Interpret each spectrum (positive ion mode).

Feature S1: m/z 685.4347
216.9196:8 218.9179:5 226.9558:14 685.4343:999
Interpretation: Ion formula C42H63NaO4P+; adduct and structure open. Another ion of the same compound would help confirm this. RT = 9.8 min

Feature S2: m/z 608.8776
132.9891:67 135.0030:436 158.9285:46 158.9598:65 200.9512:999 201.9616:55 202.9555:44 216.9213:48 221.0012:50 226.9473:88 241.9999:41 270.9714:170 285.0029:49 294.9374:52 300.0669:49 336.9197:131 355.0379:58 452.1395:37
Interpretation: Likely inorganic or metal-containing ion. Confidence 0.80. RT = 9.9 min

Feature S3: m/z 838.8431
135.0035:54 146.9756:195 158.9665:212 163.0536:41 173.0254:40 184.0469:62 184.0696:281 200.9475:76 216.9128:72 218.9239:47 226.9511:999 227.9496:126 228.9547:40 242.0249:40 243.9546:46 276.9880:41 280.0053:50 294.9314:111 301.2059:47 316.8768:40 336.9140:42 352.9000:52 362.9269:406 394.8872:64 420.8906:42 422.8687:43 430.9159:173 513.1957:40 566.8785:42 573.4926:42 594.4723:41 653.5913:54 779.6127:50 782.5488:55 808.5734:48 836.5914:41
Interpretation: Probably not a sample metabolite as such: salt cluster ion, C12H8O20F6Na11+. A better scan would help confirm this. Confidence 0.85. RT = 9.7 min

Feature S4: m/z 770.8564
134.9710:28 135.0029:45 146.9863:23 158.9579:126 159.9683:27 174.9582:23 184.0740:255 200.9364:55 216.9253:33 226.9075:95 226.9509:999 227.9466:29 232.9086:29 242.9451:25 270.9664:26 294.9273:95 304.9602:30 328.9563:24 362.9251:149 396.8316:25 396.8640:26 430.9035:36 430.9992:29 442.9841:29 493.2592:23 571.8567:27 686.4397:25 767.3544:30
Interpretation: Probably not a sample metabolite as such: salt cluster ion, C11H7O18F6Na10+. A better scan would help confirm this. Confidence 0.88. RT = 9.9 min

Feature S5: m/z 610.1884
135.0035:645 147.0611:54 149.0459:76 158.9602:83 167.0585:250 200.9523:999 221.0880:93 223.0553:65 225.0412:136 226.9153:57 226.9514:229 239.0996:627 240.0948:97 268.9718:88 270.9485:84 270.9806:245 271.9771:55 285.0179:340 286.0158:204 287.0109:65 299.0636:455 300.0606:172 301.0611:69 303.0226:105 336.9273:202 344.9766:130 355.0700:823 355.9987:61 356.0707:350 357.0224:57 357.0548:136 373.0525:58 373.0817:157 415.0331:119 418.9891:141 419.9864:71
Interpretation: Likely siloxane background ion. Confidence 0.95. RT = 9.8 min

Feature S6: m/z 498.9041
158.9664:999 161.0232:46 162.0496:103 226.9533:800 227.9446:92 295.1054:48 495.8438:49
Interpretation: Likely inorganic or metal-containing ion. Confidence 0.80. RT = 9.8 min

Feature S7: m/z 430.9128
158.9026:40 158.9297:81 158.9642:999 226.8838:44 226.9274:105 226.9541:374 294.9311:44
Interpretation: Probably not a sample metabolite as such: salt cluster ion, C6O6F9Na4+. Confidence 0.95. RT = 9.8 min

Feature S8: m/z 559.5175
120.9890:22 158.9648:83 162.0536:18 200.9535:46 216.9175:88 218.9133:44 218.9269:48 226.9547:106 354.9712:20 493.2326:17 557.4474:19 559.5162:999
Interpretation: Likely inorganic or metal-containing ion. Confidence 0.80. RT = 9.8 min

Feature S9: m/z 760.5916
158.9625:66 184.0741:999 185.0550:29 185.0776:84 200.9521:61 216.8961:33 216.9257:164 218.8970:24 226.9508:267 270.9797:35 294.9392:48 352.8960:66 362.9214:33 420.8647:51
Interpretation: C42H83NO8P+; most likely C42H82NO8P as [M+H]+. No structure assigned. Class: Glycerophospholipids. A better scan would help confirm this. Confidence 0.84. RT = 9.6 min

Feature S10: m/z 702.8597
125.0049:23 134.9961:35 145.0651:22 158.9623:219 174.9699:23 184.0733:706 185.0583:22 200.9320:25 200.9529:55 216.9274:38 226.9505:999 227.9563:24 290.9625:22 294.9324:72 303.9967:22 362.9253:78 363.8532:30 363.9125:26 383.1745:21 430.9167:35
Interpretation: Probably not a sample metabolite as such: salt cluster ion, C7H14O21P2Na9+. A better scan would help confirm this. Confidence 0.75. RT = 9.7 min

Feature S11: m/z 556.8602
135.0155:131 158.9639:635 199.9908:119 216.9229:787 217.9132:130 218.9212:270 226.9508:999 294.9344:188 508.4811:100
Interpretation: Likely inorganic or metal-containing ion. Confidence 0.80. RT = 9.9 min

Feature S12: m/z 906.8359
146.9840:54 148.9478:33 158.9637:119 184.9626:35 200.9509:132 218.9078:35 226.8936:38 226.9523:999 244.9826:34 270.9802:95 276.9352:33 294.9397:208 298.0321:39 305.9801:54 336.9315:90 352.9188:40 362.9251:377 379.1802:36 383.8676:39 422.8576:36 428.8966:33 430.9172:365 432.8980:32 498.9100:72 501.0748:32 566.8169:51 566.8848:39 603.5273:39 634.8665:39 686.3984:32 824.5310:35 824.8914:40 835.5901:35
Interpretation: Probably not a sample metabolite as such: salt cluster ion, C13H9O22F6Na12+. A better scan would help confirm this. Confidence 0.66. RT = 9.9 min

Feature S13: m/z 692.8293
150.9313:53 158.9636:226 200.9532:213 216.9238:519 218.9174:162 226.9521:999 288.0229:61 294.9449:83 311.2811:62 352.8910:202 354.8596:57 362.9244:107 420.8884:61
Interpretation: Likely inorganic or metal-containing ion. Confidence 0.80. RT = 9.6 min

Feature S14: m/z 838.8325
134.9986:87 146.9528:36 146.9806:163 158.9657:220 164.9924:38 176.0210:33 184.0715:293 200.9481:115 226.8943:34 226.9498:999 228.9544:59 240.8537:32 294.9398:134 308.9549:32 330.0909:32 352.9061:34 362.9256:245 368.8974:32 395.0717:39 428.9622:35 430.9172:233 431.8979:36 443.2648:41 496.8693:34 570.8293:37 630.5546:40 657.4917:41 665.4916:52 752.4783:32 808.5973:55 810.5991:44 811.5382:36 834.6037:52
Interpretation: Probably not a sample metabolite as such: salt cluster ion, C12H8O20F6Na11+. A better scan would help confirm this. Confidence 0.87. RT = 9.6 min

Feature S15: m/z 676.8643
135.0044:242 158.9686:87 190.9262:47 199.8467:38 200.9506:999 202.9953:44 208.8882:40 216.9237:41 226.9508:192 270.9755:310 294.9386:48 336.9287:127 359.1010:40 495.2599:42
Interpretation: Likely inorganic or metal-containing ion. Confidence 0.80. RT = 9.9 min

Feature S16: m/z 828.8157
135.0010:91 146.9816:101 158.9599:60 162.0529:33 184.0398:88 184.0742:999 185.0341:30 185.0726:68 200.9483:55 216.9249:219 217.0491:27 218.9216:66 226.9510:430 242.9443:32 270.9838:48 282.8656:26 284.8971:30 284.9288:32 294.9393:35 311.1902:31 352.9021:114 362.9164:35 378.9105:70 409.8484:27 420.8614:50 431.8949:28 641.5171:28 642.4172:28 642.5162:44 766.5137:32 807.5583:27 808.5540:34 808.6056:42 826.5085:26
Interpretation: Probably not a sample metabolite as such: salt cluster ion, C11H11O22ClNa13+. A better scan would help confirm this. Confidence 0.77. RT = 9.6 min

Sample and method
Source given for the study: animalia
Instrument: maXis
Preparation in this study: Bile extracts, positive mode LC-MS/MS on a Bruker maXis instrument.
Method: positive mode LC-MS/MS, maXis
Material: bile
Title: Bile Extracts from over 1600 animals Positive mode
Keywords: Bile Acids, Animals, Bile Salts
MassIVE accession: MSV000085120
